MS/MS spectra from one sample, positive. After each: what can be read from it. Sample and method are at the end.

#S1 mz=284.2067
large [> 30 %]: [89.0604 [C4H9O2+ loss of C8H21NO4] 133.0862 [C6H13O3+ loss of C6H17NO3] 239.1495 [C10H23O6+ loss of C2H7N]]
medium [5–30 %]: [151.0968 [C6H15O4+ loss of C6H15NO2] 177.1126 267.1333]
small [≤ 5 %]: [95.0499 96.0819 110.0617 124.0760 180.1022 195.1222 224.1643 225.1227 266.1771 279.9205]
Call: Tentatively 3,6,9,12,15-Pentaoxaheptadecan-1-ol, CCOCCOCCOCCOCCOCCO (C12H26O6, [M+NH4]+). Class: Organooxygen compounds. Estimated probability 0.53. Retention 100 s.
Ranked candidates for C12H26O6 [M+NH4]+: 3,6,9,12,15-Pentaoxaheptadecan-1-ol, CCOCCOCCOCCOCCOCCO, p=0.53; not listed, p=0.47

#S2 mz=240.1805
large [> 30 %]: [89.0603 [C4H9O2+ loss of C6H17NO3] 133.0861 195.1232 [C8H19O5+ loss of C2H7N]]
medium [5–30 %]: [177.1124 [C8H17O4+ loss of C2H9NO]]
small [≤ 5 %]: [90.0647 99.0447 107.0708 [C4H11O3+ loss of C6H15NO2] 134.0902 151.0968 [C6H15O4+ loss of C4H11NO] 222.1127 222.1491 223.1089]
Call: Likely 3,6,9,12-Tetraoxatetradecan-1-ol, CCOCCOCCOCCOCCO (C10H22O5, [M+NH4]+). Class: Organooxygen compounds. Estimated probability 0.72. Retention 90 s.
Ranked candidates for C10H22O5 [M+NH4]+: 3,6,9,12-Tetraoxatetradecan-1-ol, CCOCCOCCOCCOCCO, p=0.72; not listed, p=0.28

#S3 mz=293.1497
large [> 30 %]: [293.1512 [C15H21N2O4+ (precursor)]]
medium [5–30 %]: [275.1388]
small [≤ 5 %]: [108.0813 [C7H10N+ loss of C8H11NO4] 110.0606 [C6H8NO+ loss of C9H13NO3] 122.0611 [C7H8NO+ loss of C8H13NO3] 124.0757 [C7H10NO+ loss of C8H11NO3] 135.0921 [C8H11N2+ loss of C7H10O4] 136.0760 [C8H10NO+ loss of C7H11NO3] 154.0867 [C8H12NO2+ loss of C7H9NO2] 159.1172 [C12H15+ loss of C3H6N2O4] 162.0916 [C10H12NO+ loss of C5H9NO3] 171.1164 173.0961 [C12H13O+ loss of C3H8N2O3] 187.0757 [C12H11O2+ loss of C3H10N2O2] 187.1108 202.0862 [C12H12NO2+ loss of C3H9NO2] 206.1174 [C12H16NO2+ loss of C3H5NO2] 216.1040 229.1207 230.0820 [C13H12NO3+ loss of C2H9NO] 231.1132 [C13H15N2O2+ loss of C2H6O2] 247.1430 248.1289 [C14H18NO3+ loss of CH3NO] 258.1139 [C15H16NO3+ loss of H2O + NH3] 263.1389 275.1016 276.0884 276.1267]
Call: Ion C15H21N2O4+, likely [M+H]+ of C15H20N2O4; structure open. This scan alone may not settle the call. Estimated probability 0.75. Retention 118 s.
Ranked candidates for C15H20N2O4 [M+H]+: Epiderstatin, CC1CC(C)C(O)=NC1=CC(=O)CC1CC(=O)N=C(O)C1, p=0.22; Bripiodionen, CC(C)C1OC(=C2C(=O)C(CC(N)=O)N=C2O)C=CC1C, p=0.09; CC1CC(C)C(O)=C(C(=N)CC2CC(=O)NC(=O)C2)C1=O, p=0.06; CC1(C)CC(=O)C(C(=N)CC2CC(=O)NC(=O)C2)=C(O)C1, p=0.05; not listed, p=0.58

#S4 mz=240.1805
large [> 30 %]: [89.0603 [C4H9O2+ loss of C6H17NO3] 133.0861 195.1230 [C8H19O5+ loss of C2H7N]]
medium [5–30 %]: [151.0968 [C6H15O4+ loss of C4H11NO] 177.1125 [C8H17O4+ loss of C2H9NO]]
small [≤ 5 %]: [90.0636 107.0708 [C4H11O3+ loss of C6H15NO2] 134.0895 222.1489 223.1082]
Call: Likely 3,6,9,12-Tetraoxatetradecan-1-ol, CCOCCOCCOCCOCCO (C10H22O5, [M+NH4]+). Class: Organooxygen compounds. Estimated probability 0.73. Retention 95 s.
Ranked candidates for C10H22O5 [M+NH4]+: 3,6,9,12-Tetraoxatetradecan-1-ol, CCOCCOCCOCCOCCO, p=0.73; not listed, p=0.27

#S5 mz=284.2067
large [> 30 %]: [89.0603 [C4H9O2+ loss of C8H21NO4] 133.0862 [C6H13O3+ loss of C6H17NO3] 239.1495 [C10H23O6+ loss of C2H7N]]
medium [5–30 %]: [127.0395 [C6H7O3+ loss of C6H23NO3] 177.1124 211.1447 267.1342]
small [≤ 5 %]: [83.0501 [C5H7O+] 87.0451 123.0454 138.0909 147.0549 164.1073 181.0976 199.0610 204.1004 266.1753]
Call: Tentatively 3,6,9,12,15-Pentaoxaheptadecan-1-ol, CCOCCOCCOCCOCCOCCO (C12H26O6, [M+NH4]+). Class: Organooxygen compounds. Estimated probability 0.52. Retention 84 s.
Ranked candidates for C12H26O6 [M+NH4]+: 3,6,9,12,15-Pentaoxaheptadecan-1-ol, CCOCCOCCOCCOCCOCCO, p=0.52; not listed, p=0.48

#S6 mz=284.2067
large [> 30 %]: [89.0603 [C4H9O2+ loss of C8H21NO4] 133.0861 [C6H13O3+ loss of C6H17NO3] 239.1492 [C10H23O6+ loss of C2H7N]]
medium [5–30 %]: [151.0969 [C6H15O4+ loss of C6H15NO2] 177.1125]
small [≤ 5 %]: [195.1235 267.1348]
Call: Tentatively 3,6,9,12,15-Pentaoxaheptadecan-1-ol, CCOCCOCCOCCOCCOCCO (C12H26O6, [M+NH4]+). Estimated probability 0.55. Retention 121 s.
Ranked candidates for C12H26O6 [M+NH4]+: 3,6,9,12,15-Pentaoxaheptadecan-1-ol, CCOCCOCCOCCOCCOCCO, p=0.55; not listed, p=0.45

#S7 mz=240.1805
large [> 30 %]: [89.0603 [C4H9O2+ loss of C6H17NO3] 133.0861 195.1229 [C8H19O5+ loss of C2H7N]]
medium [5–30 %]: [151.0966 [C6H15O4+ loss of C4H11NO] 177.1125 [C8H17O4+ loss of C2H9NO]]
small [≤ 5 %]: [90.0636 107.0706 [C4H11O3+ loss of C6H15NO2] 134.0889]
Call: Likely 3,6,9,12-Tetraoxatetradecan-1-ol, CCOCCOCCOCCOCCO (C10H22O5, [M+NH4]+). Class: Organooxygen compounds. Estimated probability 0.73. Retention 101 s.
Ranked candidates for C10H22O5 [M+NH4]+: 3,6,9,12-Tetraoxatetradecan-1-ol, CCOCCOCCOCCOCCO, p=0.73; not listed, p=0.27

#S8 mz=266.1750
large [> 30 %]: [266.1758 [C15H24NO3+ (precursor)]]
medium [5–30 %]: [249.1238]
small [≤ 5 %]: [96.0448 [C5H6NO+ loss of C10H18O2] 98.0609 [C5H8NO+ loss of C10H16O2] 110.0605 [C6H8NO+ loss of C9H16O2] 122.0603 [C7H8NO+ loss of C8H16O2] 124.0762 [C7H10NO+ loss of C8H14O2] 136.0762 [C8H10NO+ loss of C7H14O2] 138.0917 [C8H12NO+ loss of C7H12O2] 150.0916 [C9H12NO+ loss of C6H12O2] 164.0708 [C9H10NO2+ loss of C6H14O] 164.1067 [C10H14NO+ loss of C5H10O2] 164.1436 [C11H18N+ loss of C4H6O3] 176.1071 [C11H14NO+ loss of C4H10O2] 177.1028 193.0975 202.1231 [C13H16NO+ loss of C2H8O2] 206.1181 [C12H16NO2+ loss of C3H8O] 207.1124 220.1335 [C13H18NO2+ loss of C2H6O] 221.0936 221.1287 230.1180 238.1553 248.0907 248.1261 248.1656 [C15H22NO2+ loss of H2O] 249.0878]
Call: Tentative composition C15H24NO3+. Estimated probability 0.75. Retention 119 s.

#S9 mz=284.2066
large [> 30 %]: [89.0603 [C4H9O2+ loss of C8H21NO4] 133.0861 [C6H13O3+ loss of C6H17NO3] 239.1493 [C10H23O6+ loss of C2H7N]]
medium [5–30 %]: [151.0967 [C6H15O4+ loss of C6H15NO2] 177.1126 267.1331]
small [≤ 5 %]: [195.1232 [C8H19O5+ loss of C4H11NO] 226.1441 266.1763]
Call: Tentatively 3,6,9,12,15-Pentaoxaheptadecan-1-ol, CCOCCOCCOCCOCCOCCO (C12H26O6, [M+NH4]+). Estimated probability 0.54. Retention 110 s.
Ranked candidates for C12H26O6 [M+NH4]+: 3,6,9,12,15-Pentaoxaheptadecan-1-ol, CCOCCOCCOCCOCCOCCO, p=0.54; not listed, p=0.46

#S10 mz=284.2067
large [> 30 %]: [89.0603 [C4H9O2+ loss of C8H21NO4] 133.0861 [C6H13O3+ loss of C6H17NO3] 239.1492 [C10H23O6+ loss of C2H7N]]
medium [5–30 %]: [151.0964 [C6H15O4+ loss of C6H15NO2] 177.1123 267.1343]
small [≤ 5 %]: [195.1232 226.1434 266.1757]
Call: Tentatively 3,6,9,12,15-Pentaoxaheptadecan-1-ol, CCOCCOCCOCCOCCOCCO (C12H26O6, [M+NH4]+). Class: Organooxygen compounds. Estimated probability 0.54. Retention 116 s.
Ranked candidates for C12H26O6 [M+NH4]+: 3,6,9,12,15-Pentaoxaheptadecan-1-ol, CCOCCOCCOCCOCCOCCO, p=0.54; not listed, p=0.46

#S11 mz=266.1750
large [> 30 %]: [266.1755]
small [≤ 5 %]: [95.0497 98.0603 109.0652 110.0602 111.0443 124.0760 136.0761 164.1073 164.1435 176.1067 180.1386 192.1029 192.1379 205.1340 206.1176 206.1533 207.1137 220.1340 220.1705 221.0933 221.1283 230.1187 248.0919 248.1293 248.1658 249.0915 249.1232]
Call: Tentative composition C15H24NO3+. Retention 113 s.

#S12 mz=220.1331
large [> 30 %]: [220.1337 [C13H18NO2+ (precursor)]]
small [≤ 5 %]: [83.0499 [C5H7O+ loss of C8H11NO] 84.0449 [C4H6NO+ loss of C9H12O] 99.0445 [C5H7O2+ loss of C8H11N] 110.0604 [C6H8NO+ loss of C7H10O] 111.0444 [C6H7O2+ loss of C7H11N] 113.0602 [C6H9O2+ loss of C7H9N] 118.0868 [C5H12NO2+ loss of C8H6] 126.0557 [C6H8NO2+ loss of C7H10] 128.0703 [C6H10NO2+ loss of C7H8] 138.0552 [C7H8NO2+ loss of C6H10] 147.0553 160.0761 [C10H10NO+ loss of C3H8O] 160.1122 [C11H14N+ loss of C2H4O2] 161.0715 162.0907 163.0865 170.0817 174.0911 [C11H12NO+ loss of C2H6O] 174.1266 175.0868 188.0917 192.1024 [C11H14NO2+ loss of C2H4] 202.0846 202.1225 [C13H16NO+ loss of H2O] 202.1598 203.0813 203.1184]
Call: Ion C13H18NO2+, likely [M+H]+ of C13H17NO2; structure open. Estimated probability 0.80. Retention 112 s.

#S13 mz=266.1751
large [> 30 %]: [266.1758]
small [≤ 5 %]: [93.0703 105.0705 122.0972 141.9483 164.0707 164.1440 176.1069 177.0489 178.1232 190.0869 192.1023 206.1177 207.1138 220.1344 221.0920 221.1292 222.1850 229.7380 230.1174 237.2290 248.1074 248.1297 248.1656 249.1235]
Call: Tentative composition C15H24NO3+. Retention 106 s.

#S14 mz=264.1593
large [> 30 %]: [264.1605 [C15H22NO3+ (precursor)]]
medium [5–30 %]: [219.1128]
small [≤ 5 %]: [110.0607 [C6H8NO+ loss of C9H14O2] 124.0759 [C7H10NO+ loss of C8H12O2] 128.0709 [C6H10NO2+ loss of C9H12O] 136.0763 [C8H10NO+ loss of C7H12O2] 150.0919 [C9H12NO+ loss of C6H10O2] 150.1279 [C10H16N+ loss of C5H6O3] 160.0756 [C10H10NO+ loss of C5H12O2] 162.0918 [C10H12NO+ loss of C5H10O2] 176.1071 [C11H14NO+ loss of C4H8O2] 177.1032 190.0863 [C11H12NO2+ loss of C4H10O] 190.1230 [C12H16NO+ loss of C3H6O2] 196.0974 [C10H14NO3+ loss of C5H8] 200.1086 [C13H14NO+ loss of C2H8O2] 203.1210 204.1020 [C12H14NO2+ loss of C3H8O] 205.0965 214.1076 218.1177 [C13H16NO2+ loss of C2H6O] 218.1537 222.1128 [C12H16NO3+ loss of C3H6] 228.1017 232.1171 246.1129 246.1500 [C15H20NO2+ loss of H2O] 247.1063]
Call: Ion C15H22NO3+, likely [M+H]+ of C15H21NO3; structure open. Estimated probability 0.81. Retention 124 s.
Ranked candidates for C15H21NO3 [M+H]+: ethyl 1-[4-(hydroxymethyl)phenyl]piperidine-4-carboxylate, CCOC(=O)C1CCN(c2ccc(CO)cc2)CC1, p=0.13; ethyl 1-[4-(hydroxymethyl)phenyl]piperidine-3-carboxylate, CCOC(=O)C1CCCN(c2ccc(CO)cc2)C1, p=0.07; C=CC1=CCOC2CCC(C(=O)OCC)=C(C)N2C1, p=0.03; not listed, p=0.77

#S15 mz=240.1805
large [> 30 %]: [89.0603 [C4H9O2+ loss of C6H17NO3] 133.0861 195.1229 [C8H19O5+ loss of C2H7N]]
medium [5–30 %]: [107.0707 [C4H11O3+ loss of C6H15NO2] 151.0966 [C6H15O4+ loss of C4H11NO] 177.1124 [C8H17O4+ loss of C2H9NO]]
small [≤ 5 %]: [90.0635]
Call: Likely 3,6,9,12-Tetraoxatetradecan-1-ol, CCOCCOCCOCCOCCO (C10H22O5, [M+NH4]+). Class: Organooxygen compounds. Estimated probability 0.73. Retention 106 s.
Ranked candidates for C10H22O5 [M+NH4]+: 3,6,9,12-Tetraoxatetradecan-1-ol, CCOCCOCCOCCOCCO, p=0.73; not listed, p=0.27

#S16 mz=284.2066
large [> 30 %]: [89.0603 [C4H9O2+ loss of C8H21NO4] 133.0861 [C6H13O3+ loss of C6H17NO3] 239.1493 [C10H23O6+ loss of C2H7N]]
medium [5–30 %]: [151.0971 [C6H15O4+ loss of C6H15NO2] 177.1116 267.1358]
small [≤ 5 %]: [126.0915 179.1183 203.1084 211.1440 222.1125 266.1382 266.1763 279.8058]
Call: Tentatively 3,6,9,12,15-Pentaoxaheptadecan-1-ol, CCOCCOCCOCCOCCOCCO (C12H26O6, [M+NH4]+). Class: Organooxygen compounds. Estimated probability 0.53. Retention 95 s.
Ranked candidates for C12H26O6 [M+NH4]+: 3,6,9,12,15-Pentaoxaheptadecan-1-ol, CCOCCOCCOCCOCCOCCO, p=0.53; not listed, p=0.47

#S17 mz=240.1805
large [> 30 %]: [89.0603 [C4H9O2+ loss of C6H17NO3] 133.0861 195.1231 [C8H19O5+ loss of C2H7N]]
medium [5–30 %]: [107.0707 [C4H11O3+ loss of C6H15NO2] 151.0966 [C6H15O4+ loss of C4H11NO] 177.1129 [C8H17O4+ loss of C2H9NO] 181.0980 223.1088]
small [≤ 5 %]: [90.0634 99.0444 [C5H7O2+ loss of C5H19NO3] 124.0760 134.0894 141.0550 159.0652 222.1125 222.1491]
Call: Likely 3,6,9,12-Tetraoxatetradecan-1-ol, CCOCCOCCOCCOCCO (C10H22O5, [M+NH4]+). Estimated probability 0.71. Retention 80 s.
Ranked candidates for C10H22O5 [M+NH4]+: 3,6,9,12-Tetraoxatetradecan-1-ol, CCOCCOCCOCCOCCO, p=0.71; not listed, p=0.29

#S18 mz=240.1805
large [> 30 %]: [89.0603 [C4H9O2+ loss of C6H17NO3] 133.0861 195.1231 [C8H19O5+ loss of C2H7N]]
medium [5–30 %]: [99.0444 [C5H7O2+ loss of C5H19NO3] 151.0966 [C6H15O4+ loss of C4H11NO] 177.1126 [C8H17O4+ loss of C2H9NO]]
small [≤ 5 %]: [90.0638 107.0707 [C4H11O3+ loss of C6H15NO2] 127.0868 134.0894 159.0648 181.0977 222.1493 223.1070]
Call: Likely 3,6,9,12-Tetraoxatetradecan-1-ol, CCOCCOCCOCCOCCO (C10H22O5, [M+NH4]+). Class: Organooxygen compounds. Estimated probability 0.72. Retention 85 s.
Ranked candidates for C10H22O5 [M+NH4]+: 3,6,9,12-Tetraoxatetradecan-1-ol, CCOCCOCCOCCOCCO, p=0.72; not listed, p=0.28

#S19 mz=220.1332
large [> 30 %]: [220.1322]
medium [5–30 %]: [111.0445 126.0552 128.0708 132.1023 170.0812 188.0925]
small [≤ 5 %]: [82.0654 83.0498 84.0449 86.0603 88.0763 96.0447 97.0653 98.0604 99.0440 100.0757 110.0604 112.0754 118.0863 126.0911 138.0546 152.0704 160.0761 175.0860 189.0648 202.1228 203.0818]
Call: Mass differences fit H2O to 202.1228. Small ions: 132.1023 C6H14NO2+, 128.0708 C6H10NO2+, 126.0552 C6H8NO2+, 111.0445 C6H7O2+, 110.0604 C6H8NO+, 100.0757 C5H10NO+, 99.0440 C5H7O2+, 98.0604 C5H8NO+, 97.0653 C6H9O+, 96.0447 C5H6NO+, 88.0763 C4H10NO+, 86.0603 C4H8NO+, 84.0449 C4H6NO+, 83.0498 C5H7O+, 82.0654 C5H8N+. Retention 89 s.

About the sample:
Source given for the study: environmental samples
MS platform: Q Exactive
Study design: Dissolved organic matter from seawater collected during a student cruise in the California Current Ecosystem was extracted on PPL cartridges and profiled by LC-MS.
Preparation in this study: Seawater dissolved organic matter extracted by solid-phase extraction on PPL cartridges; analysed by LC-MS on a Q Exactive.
Material: seawater dissolved organic matter
Extract: solid-phase extraction, PPL cartridge
Setting: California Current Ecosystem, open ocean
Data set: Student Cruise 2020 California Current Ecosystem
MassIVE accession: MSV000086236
